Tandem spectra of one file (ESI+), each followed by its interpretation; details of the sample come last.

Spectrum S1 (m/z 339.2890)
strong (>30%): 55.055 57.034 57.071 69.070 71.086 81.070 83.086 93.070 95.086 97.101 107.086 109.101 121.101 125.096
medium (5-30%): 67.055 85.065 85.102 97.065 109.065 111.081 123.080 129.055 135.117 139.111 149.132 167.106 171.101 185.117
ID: Low-mass fragments fit 171.101 C9H15O3+, 149.132 C11H17+, 139.111 C9H15O+, 135.117 C10H15+, 129.055 C6H9O3+, 125.096 C8H13O+, 123.080 C8H11O+, 121.101 C9H13+, 111.081 C7H11O+, 109.101 C8H13+, 109.065 C7H9O+, 107.086 C8H11+, 97.101 C7H13+, 97.065 C6H9O+, 95.086 C7H11+, 93.070 C7H9+, 85.102 C6H13+, 85.065 C5H9O+, 83.086 C6H11+, 81.070 C6H9+, 71.086 C5H11+, 69.070 C5H9+, 67.055 C5H7+. tR 7.6 min.

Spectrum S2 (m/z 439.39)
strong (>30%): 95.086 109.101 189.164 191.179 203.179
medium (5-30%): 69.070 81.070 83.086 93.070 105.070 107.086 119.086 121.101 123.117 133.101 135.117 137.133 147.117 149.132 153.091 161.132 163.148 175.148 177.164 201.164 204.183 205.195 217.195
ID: Low-mass fragments fit 163.148 C12H19+, 161.132 C12H17+, 149.132 C11H17+, 147.117 C11H15+, 137.133 C10H17+, 135.117 C10H15+, 133.101 C10H13+, 123.117 C9H15+, 121.101 C9H13+, 119.086 C9H11+, 109.101 C8H13+, 107.086 C8H11+, 105.070 C8H9+, 95.086 C7H11+, 93.070 C7H9+, 83.086 C6H11+, 81.070 C6H9+, 69.070 C5H9+. tR 7.8 min.

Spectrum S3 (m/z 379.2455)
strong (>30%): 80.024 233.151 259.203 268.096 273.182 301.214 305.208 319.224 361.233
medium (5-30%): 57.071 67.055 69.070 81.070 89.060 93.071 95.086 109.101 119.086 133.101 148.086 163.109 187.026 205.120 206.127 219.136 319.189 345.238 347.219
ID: Low-mass fragments fit 133.101 C10H13+, 119.086 C9H11+, 109.101 C8H13+, 95.086 C7H11+, 89.060 C4H9O2+, 81.070 C6H9+, 80.024 C3H2N3+, 69.070 C5H9+, 67.055 C5H7+. tR 7.6 min.

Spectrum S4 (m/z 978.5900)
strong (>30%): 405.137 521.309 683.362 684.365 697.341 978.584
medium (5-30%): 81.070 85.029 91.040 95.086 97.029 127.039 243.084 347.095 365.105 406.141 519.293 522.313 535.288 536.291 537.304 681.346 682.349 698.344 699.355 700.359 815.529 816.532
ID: Low-mass fragments fit 127.039 C6H7O3+, 97.029 C5H5O2+, 95.086 C7H11+, 91.040 C3H7O3+, 85.029 C4H5O2+, 81.070 C6H9+. tR 7.8 min.

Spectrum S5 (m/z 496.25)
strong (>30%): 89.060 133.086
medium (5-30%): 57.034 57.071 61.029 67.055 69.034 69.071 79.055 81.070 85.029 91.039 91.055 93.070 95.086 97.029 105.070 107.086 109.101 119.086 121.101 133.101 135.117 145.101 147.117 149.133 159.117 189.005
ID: Low-mass fragments fit 159.117 C12H15+, 149.133 C11H17+, 147.117 C11H15+, 145.101 C11H13+, 135.117 C10H15+, 133.101 C10H13+, 133.086 C6H13O3+, 121.101 C9H13+, 119.086 C9H11+, 109.101 C8H13+, 107.086 C8H11+, 105.070 C8H9+, 97.029 C5H5O2+, 95.086 C7H11+, 93.070 C7H9+, 91.055 C7H7+, 91.039 C3H7O3+, 89.060 C4H9O2+, 85.029 C4H5O2+, 81.070 C6H9+, 79.055 C6H7+, 69.034 C4H5O+, 67.055 C5H7+. tR 7.4 min.

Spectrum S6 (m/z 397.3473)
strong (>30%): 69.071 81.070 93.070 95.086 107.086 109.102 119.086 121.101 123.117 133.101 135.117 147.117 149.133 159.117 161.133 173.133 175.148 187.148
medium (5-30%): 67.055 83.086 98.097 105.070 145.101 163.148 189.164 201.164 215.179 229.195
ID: Low-mass fragments fit 173.133 C13H17+, 163.148 C12H19+, 161.133 C12H17+, 159.117 C12H15+, 149.133 C11H17+, 147.117 C11H15+, 145.101 C11H13+, 135.117 C10H15+, 133.101 C10H13+, 123.117 C9H15+, 121.101 C9H13+, 119.086 C9H11+, 109.102 C8H13+, 107.086 C8H11+, 105.070 C8H9+, 98.097 C6H12N+, 95.086 C7H11+, 93.070 C7H9+, 83.086 C6H11+, 81.070 C6H9+. tR 7.8 min.

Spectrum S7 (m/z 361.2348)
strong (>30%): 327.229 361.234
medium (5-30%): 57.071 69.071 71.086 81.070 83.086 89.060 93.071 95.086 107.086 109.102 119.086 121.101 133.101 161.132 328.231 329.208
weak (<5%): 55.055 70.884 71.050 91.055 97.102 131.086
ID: Low-mass fragments fit 133.101 C10H13+, 121.101 C9H13+, 119.086 C9H11+, 107.086 C8H11+, 95.086 C7H11+, 89.060 C4H9O2+, 83.086 C6H11+, 81.070 C6H9+, 71.086 C5H11+. tR 7.6 min.

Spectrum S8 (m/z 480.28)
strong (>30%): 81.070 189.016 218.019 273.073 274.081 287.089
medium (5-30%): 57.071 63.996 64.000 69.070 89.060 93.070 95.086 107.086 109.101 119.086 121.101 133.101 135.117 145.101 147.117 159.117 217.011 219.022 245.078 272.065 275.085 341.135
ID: Low-mass fragments fit 159.117 C12H15+, 147.117 C11H15+, 145.101 C11H13+, 135.117 C10H15+, 133.101 C10H13+, 121.101 C9H13+, 119.086 C9H11+, 109.101 C8H13+, 107.086 C8H11+, 95.086 C7H11+, 93.070 C7H9+, 89.060 C4H9O2+, 81.070 C6H9+. tR 7.7 min.

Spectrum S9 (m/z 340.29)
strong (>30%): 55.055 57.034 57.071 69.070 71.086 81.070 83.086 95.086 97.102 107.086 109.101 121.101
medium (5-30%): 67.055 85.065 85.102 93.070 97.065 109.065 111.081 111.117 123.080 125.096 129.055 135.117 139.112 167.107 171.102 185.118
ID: Low-mass fragments fit 139.112 C9H15O+, 135.117 C10H15+, 129.055 C6H9O3+, 125.096 C8H13O+, 123.080 C8H11O+, 121.101 C9H13+, 111.117 C8H15+, 111.081 C7H11O+, 109.101 C8H13+, 109.065 C7H9O+, 107.086 C8H11+, 97.102 C7H13+, 97.065 C6H9O+, 95.086 C7H11+, 93.070 C7H9+, 85.102 C6H13+, 85.065 C5H9O+, 83.086 C6H11+, 81.070 C6H9+. tR 7.6 min.

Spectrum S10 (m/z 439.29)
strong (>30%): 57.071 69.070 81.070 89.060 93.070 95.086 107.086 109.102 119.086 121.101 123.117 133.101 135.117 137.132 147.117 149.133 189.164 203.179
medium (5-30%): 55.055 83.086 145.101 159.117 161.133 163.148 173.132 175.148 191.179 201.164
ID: Low-mass fragments fit 173.132 C13H17+, 163.148 C12H19+, 161.133 C12H17+, 159.117 C12H15+, 149.133 C11H17+, 147.117 C11H15+, 145.101 C11H13+, 137.132 C10H17+, 135.117 C10H15+, 133.101 C10H13+, 123.117 C9H15+, 121.101 C9H13+, 119.086 C9H11+, 109.102 C8H13+, 107.086 C8H11+, 95.086 C7H11+, 93.070 C7H9+, 89.060 C4H9O2+, 83.086 C6H11+, 81.070 C6H9+, 55.055 C4H7+. tR 7.7 min.

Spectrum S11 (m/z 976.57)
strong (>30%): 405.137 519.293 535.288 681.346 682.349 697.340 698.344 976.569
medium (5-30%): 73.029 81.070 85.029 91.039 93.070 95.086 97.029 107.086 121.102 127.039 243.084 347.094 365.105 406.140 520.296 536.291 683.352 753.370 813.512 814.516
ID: Low-mass fragments fit 127.039 C6H7O3+, 121.102 C9H13+, 107.086 C8H11+, 97.029 C5H5O2+, 95.086 C7H11+, 93.070 C7H9+, 91.039 C3H7O3+, 85.029 C4H5O2+, 81.070 C6H9+. tR 7.5 min.

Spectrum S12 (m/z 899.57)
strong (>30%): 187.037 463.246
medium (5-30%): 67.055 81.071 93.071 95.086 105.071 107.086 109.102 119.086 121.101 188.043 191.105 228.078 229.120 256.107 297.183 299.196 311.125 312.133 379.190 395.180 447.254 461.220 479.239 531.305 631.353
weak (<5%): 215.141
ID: Low-mass fragments fit 121.101 C9H13+, 119.086 C9H11+, 107.086 C8H11+, 105.071 C8H9+, 95.086 C7H11+. tR 7.7 min.

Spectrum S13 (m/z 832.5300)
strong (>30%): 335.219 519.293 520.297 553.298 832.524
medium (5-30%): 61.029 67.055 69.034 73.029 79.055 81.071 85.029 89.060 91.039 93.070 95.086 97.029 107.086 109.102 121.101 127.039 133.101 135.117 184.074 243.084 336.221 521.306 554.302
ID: Low-mass fragments fit 135.117 C10H15+, 133.101 C10H13+, 127.039 C6H7O3+, 121.101 C9H13+, 109.102 C8H13+, 107.086 C8H11+, 97.029 C5H5O2+, 95.086 C7H11+, 93.070 C7H9+, 91.039 C3H7O3+, 89.060 C4H9O2+, 85.029 C4H5O2+, 79.055 C6H7+, 69.034 C4H5O+. tR 7.7 min.

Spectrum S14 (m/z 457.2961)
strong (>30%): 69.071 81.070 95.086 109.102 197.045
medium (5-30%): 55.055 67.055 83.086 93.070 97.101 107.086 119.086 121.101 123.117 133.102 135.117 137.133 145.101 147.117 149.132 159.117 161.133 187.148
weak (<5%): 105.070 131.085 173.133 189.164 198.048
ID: Low-mass fragments fit 161.133 C12H17+, 159.117 C12H15+, 147.117 C11H15+, 145.101 C11H13+, 137.133 C10H17+, 135.117 C10H15+, 133.102 C10H13+, 123.117 C9H15+, 121.101 C9H13+, 119.086 C9H11+, 109.102 C8H13+, 107.086 C8H11+, 97.101 C7H13+, 95.086 C7H11+, 93.070 C7H9+, 83.086 C6H11+, 81.070 C6H9+, 67.055 C5H7+. tR 7.7 min.

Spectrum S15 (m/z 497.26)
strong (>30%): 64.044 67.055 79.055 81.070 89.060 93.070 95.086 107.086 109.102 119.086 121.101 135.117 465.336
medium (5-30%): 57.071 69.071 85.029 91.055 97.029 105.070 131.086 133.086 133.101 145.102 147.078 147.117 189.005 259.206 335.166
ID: Low-mass fragments fit 147.117 C11H15+, 145.102 C11H13+, 135.117 C10H15+, 133.101 C10H13+, 133.086 C6H13O3+, 131.086 C10H11+, 121.101 C9H13+, 119.086 C9H11+, 109.102 C8H13+, 107.086 C8H11+, 105.070 C8H9+, 97.029 C5H5O2+, 95.086 C7H11+, 93.070 C7H9+, 91.055 C7H7+, 89.060 C4H9O2+, 85.029 C4H5O2+, 81.070 C6H9+, 79.055 C6H7+. tR 7.8 min.

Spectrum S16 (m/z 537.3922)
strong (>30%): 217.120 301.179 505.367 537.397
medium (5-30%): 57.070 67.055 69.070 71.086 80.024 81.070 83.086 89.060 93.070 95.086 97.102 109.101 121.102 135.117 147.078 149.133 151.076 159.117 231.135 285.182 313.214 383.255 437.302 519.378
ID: Low-mass fragments fit 159.117 C12H15+, 151.076 C9H11O2+, 149.133 C11H17+, 135.117 C10H15+, 121.102 C9H13+, 109.101 C8H13+, 97.102 C7H13+, 95.086 C7H11+, 93.070 C7H9+, 89.060 C4H9O2+, 81.070 C6H9+, 67.055 C5H7+, 57.070 C4H9+. tR 7.7 min.

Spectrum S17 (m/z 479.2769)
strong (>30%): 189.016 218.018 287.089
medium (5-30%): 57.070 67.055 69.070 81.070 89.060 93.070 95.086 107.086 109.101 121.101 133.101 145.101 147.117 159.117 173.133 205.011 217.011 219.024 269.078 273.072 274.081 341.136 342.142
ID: Low-mass fragments fit 173.133 C13H17+, 159.117 C12H15+, 147.117 C11H15+, 145.101 C11H13+, 133.101 C10H13+, 121.101 C9H13+, 109.101 C8H13+, 95.086 C7H11+, 93.070 C7H9+, 89.060 C4H9O2+, 81.070 C6H9+, 69.070 C5H9+, 67.055 C5H7+, 57.070 C4H9+. tR 7.6 min.

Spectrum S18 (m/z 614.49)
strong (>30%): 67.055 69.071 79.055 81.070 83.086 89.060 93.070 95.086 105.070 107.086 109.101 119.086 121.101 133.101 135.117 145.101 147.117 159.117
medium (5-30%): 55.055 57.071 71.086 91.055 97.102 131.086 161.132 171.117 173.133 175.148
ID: Low-mass fragments fit 173.133 C13H17+, 171.117 C13H15+, 161.132 C12H17+, 159.117 C12H15+, 147.117 C11H15+, 145.101 C11H13+, 135.117 C10H15+, 133.101 C10H13+, 131.086 C10H11+, 121.101 C9H13+, 119.086 C9H11+, 109.101 C8H13+, 107.086 C8H11+, 105.070 C8H9+, 97.102 C7H13+, 95.086 C7H11+, 93.070 C7H9+, 91.055 C7H7+, 89.060 C4H9O2+, 83.086 C6H11+, 81.070 C6H9+, 79.055 C6H7+, 71.086 C5H11+. tR 7.8 min.

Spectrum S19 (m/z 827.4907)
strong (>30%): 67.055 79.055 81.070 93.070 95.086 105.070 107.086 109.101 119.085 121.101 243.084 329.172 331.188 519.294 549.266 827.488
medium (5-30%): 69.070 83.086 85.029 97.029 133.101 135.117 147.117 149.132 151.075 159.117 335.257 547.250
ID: Low-mass fragments fit 159.117 C12H15+, 149.132 C11H17+, 147.117 C11H15+, 135.117 C10H15+, 133.101 C10H13+, 121.101 C9H13+, 119.085 C9H11+, 109.101 C8H13+, 107.086 C8H11+, 105.070 C8H9+, 97.029 C5H5O2+, 95.086 C7H11+, 93.070 C7H9+, 85.029 C4H5O2+, 83.086 C6H11+, 81.070 C6H9+, 79.055 C6H7+. tR 7.8 min.

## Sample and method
Source: Euphorbiaceae
Mass spectrometer: Q-Exactive Plus
Preparation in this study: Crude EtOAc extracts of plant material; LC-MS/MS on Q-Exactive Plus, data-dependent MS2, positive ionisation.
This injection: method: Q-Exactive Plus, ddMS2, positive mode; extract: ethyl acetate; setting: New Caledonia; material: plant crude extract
Project: New Caledonian Euphorbiaceae part2
MassIVE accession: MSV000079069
